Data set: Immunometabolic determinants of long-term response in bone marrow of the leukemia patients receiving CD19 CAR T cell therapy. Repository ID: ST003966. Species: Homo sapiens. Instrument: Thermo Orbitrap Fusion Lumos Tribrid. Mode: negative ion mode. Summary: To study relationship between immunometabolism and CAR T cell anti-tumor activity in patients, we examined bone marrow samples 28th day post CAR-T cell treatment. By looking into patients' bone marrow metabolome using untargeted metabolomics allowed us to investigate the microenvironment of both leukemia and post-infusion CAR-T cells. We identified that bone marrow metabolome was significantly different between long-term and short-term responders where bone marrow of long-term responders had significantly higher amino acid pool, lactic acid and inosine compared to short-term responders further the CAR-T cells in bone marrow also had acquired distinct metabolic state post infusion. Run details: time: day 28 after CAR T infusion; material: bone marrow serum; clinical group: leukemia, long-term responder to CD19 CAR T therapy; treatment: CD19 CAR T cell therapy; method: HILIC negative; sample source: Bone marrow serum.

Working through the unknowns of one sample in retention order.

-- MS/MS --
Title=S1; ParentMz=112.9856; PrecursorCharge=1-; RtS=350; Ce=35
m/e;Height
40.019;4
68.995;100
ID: Precursor loses CO2 to 68.995. Tentatively Trifluoroacetic acid, O=C(O)C(F)(F)F or a related isomer (C2HF3O2, [M-H]-). Likely class: Carboxylic acids and derivatives.
Structure candidates for C2HF3O2 [M-H]-, most likely first: Trifluoroacetic acid, O=C(O)C(F)(F)F (49%); something else (51%)

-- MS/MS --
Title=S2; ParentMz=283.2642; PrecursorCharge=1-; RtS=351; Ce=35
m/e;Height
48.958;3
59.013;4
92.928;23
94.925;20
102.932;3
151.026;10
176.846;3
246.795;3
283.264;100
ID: Ion C18H35O2-, likely [M-H]- of C18H36O2; structure open.

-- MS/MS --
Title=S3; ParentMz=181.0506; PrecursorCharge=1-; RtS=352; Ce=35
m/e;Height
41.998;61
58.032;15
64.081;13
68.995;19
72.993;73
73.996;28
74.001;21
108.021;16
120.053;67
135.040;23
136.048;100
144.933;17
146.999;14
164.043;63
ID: The ion is C9H9O4-. Some main peaks are unassigned, so the spectrum may be mixed.
